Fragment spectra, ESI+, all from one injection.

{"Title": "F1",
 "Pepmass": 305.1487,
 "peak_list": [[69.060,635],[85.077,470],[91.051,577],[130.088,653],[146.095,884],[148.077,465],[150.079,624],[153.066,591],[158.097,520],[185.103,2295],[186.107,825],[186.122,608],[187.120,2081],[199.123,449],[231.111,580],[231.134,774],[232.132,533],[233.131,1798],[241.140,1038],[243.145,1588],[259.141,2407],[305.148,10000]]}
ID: Small ions: 158.097 C11H12N+, 85.077 C4H9N2+. No confident formula. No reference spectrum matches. Elutes at 3.8 min.

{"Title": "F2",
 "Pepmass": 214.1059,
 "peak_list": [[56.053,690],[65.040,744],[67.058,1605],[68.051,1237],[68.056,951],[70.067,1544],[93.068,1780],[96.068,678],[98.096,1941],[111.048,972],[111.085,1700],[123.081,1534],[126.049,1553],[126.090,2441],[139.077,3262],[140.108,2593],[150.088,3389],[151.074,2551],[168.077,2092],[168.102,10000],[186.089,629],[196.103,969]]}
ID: Best ion formula, uncertain: C10H16NO4+. Class: Carboxylic acids and derivatives. Elutes at 3.8 min.
Peak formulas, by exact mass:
168.102 C9H14NO2+
140.108 C8H14NO+
126.090 C7H12NO+
123.081 C8H11O+
98.096 C6H12N+
65.040 C5H5+

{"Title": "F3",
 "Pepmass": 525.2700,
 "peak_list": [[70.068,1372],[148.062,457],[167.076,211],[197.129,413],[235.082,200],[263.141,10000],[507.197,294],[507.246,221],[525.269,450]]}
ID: Best ion formula, uncertain: C28H37N4O6+. Elutes at 3.8 min.
Peak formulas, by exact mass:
525.269 C28H37N4O6+ (precursor)
263.141 C14H19N2O3+
197.129 C10H17N2O2+

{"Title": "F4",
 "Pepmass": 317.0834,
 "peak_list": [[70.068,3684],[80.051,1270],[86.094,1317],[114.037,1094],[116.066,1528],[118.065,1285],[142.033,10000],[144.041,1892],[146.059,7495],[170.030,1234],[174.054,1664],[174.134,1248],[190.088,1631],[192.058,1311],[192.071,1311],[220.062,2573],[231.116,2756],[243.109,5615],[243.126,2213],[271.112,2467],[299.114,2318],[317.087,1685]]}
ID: Small ions: 80.051 C5H6N+. No confident formula. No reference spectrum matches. Elutes at 3.8 min.

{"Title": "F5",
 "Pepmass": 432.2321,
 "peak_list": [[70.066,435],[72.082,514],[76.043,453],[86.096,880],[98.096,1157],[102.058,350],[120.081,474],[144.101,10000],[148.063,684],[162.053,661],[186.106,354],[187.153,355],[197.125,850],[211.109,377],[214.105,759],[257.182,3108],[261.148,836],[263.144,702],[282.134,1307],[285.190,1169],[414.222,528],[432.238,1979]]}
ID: Small ions: 98.096 C6H12N+, 86.096 C5H12N+, 72.082 C4H10N+. No confident formula. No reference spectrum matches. Elutes at 3.8 min.

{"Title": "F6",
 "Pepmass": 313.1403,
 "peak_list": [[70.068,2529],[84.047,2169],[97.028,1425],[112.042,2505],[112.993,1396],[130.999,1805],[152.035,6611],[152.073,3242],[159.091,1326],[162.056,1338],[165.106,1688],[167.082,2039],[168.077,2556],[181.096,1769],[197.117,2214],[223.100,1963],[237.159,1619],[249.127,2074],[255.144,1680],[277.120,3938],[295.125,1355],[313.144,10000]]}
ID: Mass differences fit 2 H2O to 277.120, C6H10O4 to 167.082. No confident formula. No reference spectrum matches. Elutes at 3.8 min.

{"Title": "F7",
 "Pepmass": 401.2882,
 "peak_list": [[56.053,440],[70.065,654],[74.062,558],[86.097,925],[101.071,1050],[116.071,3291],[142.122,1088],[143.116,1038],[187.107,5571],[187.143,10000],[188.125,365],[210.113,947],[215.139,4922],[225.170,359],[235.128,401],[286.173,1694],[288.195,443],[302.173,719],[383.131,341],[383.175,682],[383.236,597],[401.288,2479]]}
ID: Small ions: 116.071 C5H10NO2+, 101.071 C4H9N2O+, 86.097 C5H12N+, 70.065 C4H8N+. No confident formula. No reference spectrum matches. Elutes at 3.7 min.

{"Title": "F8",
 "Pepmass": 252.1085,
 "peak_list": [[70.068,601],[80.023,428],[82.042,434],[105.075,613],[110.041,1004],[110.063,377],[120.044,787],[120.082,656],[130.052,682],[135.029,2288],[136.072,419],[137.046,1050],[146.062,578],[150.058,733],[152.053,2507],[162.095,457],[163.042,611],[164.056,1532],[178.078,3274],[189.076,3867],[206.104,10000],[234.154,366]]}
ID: Mass differences fit CH2O2 to 206.104. Small ions: 120.082 C8H10N+. No confident formula. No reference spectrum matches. Elutes at 3.7 min.

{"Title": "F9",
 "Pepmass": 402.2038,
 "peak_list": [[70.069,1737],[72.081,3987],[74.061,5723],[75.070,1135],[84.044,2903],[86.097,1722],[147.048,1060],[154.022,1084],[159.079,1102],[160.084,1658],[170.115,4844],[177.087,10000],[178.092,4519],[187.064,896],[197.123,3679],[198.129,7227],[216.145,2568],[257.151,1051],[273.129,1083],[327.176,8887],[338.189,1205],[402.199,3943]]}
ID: Best ion formula, uncertain: C17H29N4O7+. What was isolated is the M+1 isotope of that ion. Elutes at 3.8 min.

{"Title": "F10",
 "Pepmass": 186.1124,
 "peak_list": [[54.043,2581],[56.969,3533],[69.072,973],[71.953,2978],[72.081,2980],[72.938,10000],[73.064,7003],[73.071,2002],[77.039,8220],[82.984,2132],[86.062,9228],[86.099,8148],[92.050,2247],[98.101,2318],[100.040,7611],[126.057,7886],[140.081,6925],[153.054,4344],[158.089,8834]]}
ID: Small ions: 100.040 C4H6NO2+, 72.081 C4H10N+. No confident formula. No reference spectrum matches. Elutes at 3.8 min.

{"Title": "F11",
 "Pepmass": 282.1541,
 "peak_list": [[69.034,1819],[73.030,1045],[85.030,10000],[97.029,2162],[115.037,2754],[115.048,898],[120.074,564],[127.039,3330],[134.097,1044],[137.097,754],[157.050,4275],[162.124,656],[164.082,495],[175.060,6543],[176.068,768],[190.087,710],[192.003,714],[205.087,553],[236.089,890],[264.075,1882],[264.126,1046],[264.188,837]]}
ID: Small ions: 137.097 C9H13O+, 134.097 C9H12N+, 97.029 C5H5O2+. No confident formula. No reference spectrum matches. Elutes at 3.8 min.

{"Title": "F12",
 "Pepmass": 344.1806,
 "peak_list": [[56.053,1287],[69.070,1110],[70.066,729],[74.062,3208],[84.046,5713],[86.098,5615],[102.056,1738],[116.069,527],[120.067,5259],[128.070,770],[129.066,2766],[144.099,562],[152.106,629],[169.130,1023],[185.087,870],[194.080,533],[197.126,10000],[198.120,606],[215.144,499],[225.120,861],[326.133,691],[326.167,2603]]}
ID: Best ion formula, uncertain: C15H26N3O6+. This scan alone may not settle the call. Elutes at 3.9 min.

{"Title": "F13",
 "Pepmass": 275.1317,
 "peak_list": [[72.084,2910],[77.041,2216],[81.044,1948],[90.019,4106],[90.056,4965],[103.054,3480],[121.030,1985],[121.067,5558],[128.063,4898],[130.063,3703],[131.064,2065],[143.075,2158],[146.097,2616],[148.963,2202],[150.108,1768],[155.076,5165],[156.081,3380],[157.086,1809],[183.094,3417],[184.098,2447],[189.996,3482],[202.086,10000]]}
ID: Small ions: 156.081 C11H10N+, 146.097 C10H12N+, 103.054 C8H7+, 90.056 C3H8NO2+. No confident formula. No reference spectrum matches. Elutes at 3.7 min.

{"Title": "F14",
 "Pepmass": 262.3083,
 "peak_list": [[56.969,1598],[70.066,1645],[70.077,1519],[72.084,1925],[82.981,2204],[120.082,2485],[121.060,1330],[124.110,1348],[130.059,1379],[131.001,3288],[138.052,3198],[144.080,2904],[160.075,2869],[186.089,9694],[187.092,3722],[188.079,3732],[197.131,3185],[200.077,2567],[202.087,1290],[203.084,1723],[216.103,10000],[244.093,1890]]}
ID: No confident formula. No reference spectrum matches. Elutes at 3.8 min.

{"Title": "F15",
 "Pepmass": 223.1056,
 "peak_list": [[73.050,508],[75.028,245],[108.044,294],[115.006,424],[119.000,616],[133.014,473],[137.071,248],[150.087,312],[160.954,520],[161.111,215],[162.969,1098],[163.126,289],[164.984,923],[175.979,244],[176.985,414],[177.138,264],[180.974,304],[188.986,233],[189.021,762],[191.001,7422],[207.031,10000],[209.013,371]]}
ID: Reads as siloxane background ion. Elutes at 3.7 min.

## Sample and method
Source given for the study: vinegar
MS platform: Agilent 5977B,  TripleTOF5600
Material: commercial vinegar
Dataset: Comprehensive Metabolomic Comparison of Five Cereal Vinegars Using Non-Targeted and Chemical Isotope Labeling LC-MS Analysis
